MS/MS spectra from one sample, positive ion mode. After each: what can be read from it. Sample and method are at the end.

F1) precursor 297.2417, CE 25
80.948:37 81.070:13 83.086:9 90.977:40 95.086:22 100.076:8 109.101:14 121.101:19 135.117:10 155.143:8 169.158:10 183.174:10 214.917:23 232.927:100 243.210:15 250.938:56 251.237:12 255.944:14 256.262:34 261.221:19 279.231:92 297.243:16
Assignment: The ion is C18H33O3+. Some main peaks are unassigned, so the spectrum may be mixed. The spectrum may be mixed. RT = 6.4 min

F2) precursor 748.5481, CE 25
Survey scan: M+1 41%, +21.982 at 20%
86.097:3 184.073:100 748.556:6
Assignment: A weak lead: PC 32:1;O, C40H78NO9P, [M+H]+. (p = 0.80). RT = 6.4 min

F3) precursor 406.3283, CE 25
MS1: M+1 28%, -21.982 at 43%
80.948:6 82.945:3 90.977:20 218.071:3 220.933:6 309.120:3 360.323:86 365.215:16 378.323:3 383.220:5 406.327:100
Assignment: Best ion formula, uncertain: C23H45NNaO3+. Another ion of the same compound would help confirm this. (p = 0.89). RT = 6.4 min

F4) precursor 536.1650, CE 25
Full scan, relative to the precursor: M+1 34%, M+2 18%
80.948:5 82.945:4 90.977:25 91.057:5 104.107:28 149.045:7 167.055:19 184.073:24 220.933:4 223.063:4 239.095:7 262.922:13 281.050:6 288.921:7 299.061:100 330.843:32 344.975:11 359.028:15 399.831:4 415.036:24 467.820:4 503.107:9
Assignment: Reads as siloxane background ion. (p = 0.95). RT = 6.4 min

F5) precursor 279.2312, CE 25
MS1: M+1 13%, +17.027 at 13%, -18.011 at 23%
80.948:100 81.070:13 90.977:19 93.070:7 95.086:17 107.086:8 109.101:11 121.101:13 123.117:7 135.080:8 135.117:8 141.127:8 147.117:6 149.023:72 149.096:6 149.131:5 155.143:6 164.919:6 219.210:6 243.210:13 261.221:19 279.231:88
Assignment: The ion is C18H31O2+. RT = 6.5 min

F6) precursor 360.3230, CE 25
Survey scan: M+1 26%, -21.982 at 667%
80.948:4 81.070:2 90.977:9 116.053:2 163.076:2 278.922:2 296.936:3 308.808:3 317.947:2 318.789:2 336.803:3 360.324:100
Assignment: The ion is C22H43NNaO+. Another ion of the same compound would help confirm this. RT = 6.5 min

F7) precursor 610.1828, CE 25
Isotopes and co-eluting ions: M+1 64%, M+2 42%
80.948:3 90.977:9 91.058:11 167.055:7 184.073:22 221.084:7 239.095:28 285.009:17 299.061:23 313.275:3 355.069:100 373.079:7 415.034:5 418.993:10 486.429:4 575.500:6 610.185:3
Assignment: Reads as siloxane background ion. (p = 0.95). RT = 6.5 min

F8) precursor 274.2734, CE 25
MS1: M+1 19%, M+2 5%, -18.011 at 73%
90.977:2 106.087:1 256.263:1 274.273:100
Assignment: Fragment formulas: 256.263 C16H34NO+, 106.087 C4H12NO2+. The ion is C16H36NO2+. (p = 1.00). RT = 6.5 min.
Possible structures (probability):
Palmitic acid, CCCCCCCCCCCCCCCC(=O)O as [M+NH4]+ 30%
Lauryldiethanolamine, CCCCCCCCCCCCN(CCO)CCO as [M+H]+ 9%
other 61%

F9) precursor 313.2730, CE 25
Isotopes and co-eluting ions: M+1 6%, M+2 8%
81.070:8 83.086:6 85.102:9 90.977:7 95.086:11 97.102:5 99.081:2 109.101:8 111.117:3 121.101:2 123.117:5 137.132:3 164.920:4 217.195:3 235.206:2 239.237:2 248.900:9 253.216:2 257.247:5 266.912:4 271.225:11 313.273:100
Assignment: Main product ions: 109.101 C8H13+, 95.086 C7H11+, 85.102 C6H13+, 81.070 C6H9+. Likely the lipid MG 16:0 (C19H38O4, [M+H-H2O]+). (p = 0.72). RT = 6.5 min

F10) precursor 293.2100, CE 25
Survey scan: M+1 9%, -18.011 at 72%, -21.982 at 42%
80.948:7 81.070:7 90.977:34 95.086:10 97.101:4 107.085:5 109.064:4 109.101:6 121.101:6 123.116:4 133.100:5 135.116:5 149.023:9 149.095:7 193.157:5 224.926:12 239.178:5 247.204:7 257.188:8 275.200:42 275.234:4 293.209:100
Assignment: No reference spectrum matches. No formula scored well. Precursor loses H2O to 275.200, 3 H2O to 239.178. By mass alone: 123.116 C9H15+, 109.101 C8H13+, 107.085 C8H11+, 97.101 C7H13+, 95.086 C7H11+, 81.070 C6H9+. RT = 6.5 min

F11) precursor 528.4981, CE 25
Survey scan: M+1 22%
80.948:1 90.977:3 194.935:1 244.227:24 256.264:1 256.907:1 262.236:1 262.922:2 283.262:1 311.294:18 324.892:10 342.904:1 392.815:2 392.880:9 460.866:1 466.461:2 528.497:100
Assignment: The ion is C32H66NO4+. This scan alone may not settle the call. RT = 6.5 min

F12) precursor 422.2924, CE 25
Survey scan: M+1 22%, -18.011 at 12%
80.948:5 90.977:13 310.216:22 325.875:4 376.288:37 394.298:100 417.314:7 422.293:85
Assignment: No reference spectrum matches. Tentative formulas, best first: C21H44NO5S+ (37% of fragment height); C23H41N3O2P+ (51% of fragment height). Precursor loses CO to 394.298, CH2O2 to 376.288. RT = 6.5 min

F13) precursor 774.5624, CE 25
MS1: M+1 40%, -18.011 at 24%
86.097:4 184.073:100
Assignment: C42H81NO9P+; most likely C42H80NO9P as [M+H]+. No structure assigned. Likely class: Glycerophospholipids. (p = 0.85). RT = 6.5 min

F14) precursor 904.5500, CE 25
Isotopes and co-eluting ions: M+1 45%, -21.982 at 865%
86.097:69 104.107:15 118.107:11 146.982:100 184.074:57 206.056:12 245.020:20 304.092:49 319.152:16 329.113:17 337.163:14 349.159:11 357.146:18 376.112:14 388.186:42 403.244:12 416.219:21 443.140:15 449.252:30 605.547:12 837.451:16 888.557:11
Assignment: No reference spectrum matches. No formula scored well. By mass alone: 104.107 C5H14NO+, 86.097 C5H12N+. RT = 6.5 min

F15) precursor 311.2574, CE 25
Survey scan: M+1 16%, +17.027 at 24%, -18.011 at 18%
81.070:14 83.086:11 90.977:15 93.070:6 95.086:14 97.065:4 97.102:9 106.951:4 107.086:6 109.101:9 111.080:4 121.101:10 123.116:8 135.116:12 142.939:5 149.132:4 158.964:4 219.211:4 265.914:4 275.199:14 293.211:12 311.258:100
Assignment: The ion is C19H35O3+. Likely class: Glycerolipids. May be an in-source fragment. (p = 1.00). RT = 6.5 min

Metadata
Organism: Homo sapiens
Instrument: ABI Sciex 6600 TripleTOF
Study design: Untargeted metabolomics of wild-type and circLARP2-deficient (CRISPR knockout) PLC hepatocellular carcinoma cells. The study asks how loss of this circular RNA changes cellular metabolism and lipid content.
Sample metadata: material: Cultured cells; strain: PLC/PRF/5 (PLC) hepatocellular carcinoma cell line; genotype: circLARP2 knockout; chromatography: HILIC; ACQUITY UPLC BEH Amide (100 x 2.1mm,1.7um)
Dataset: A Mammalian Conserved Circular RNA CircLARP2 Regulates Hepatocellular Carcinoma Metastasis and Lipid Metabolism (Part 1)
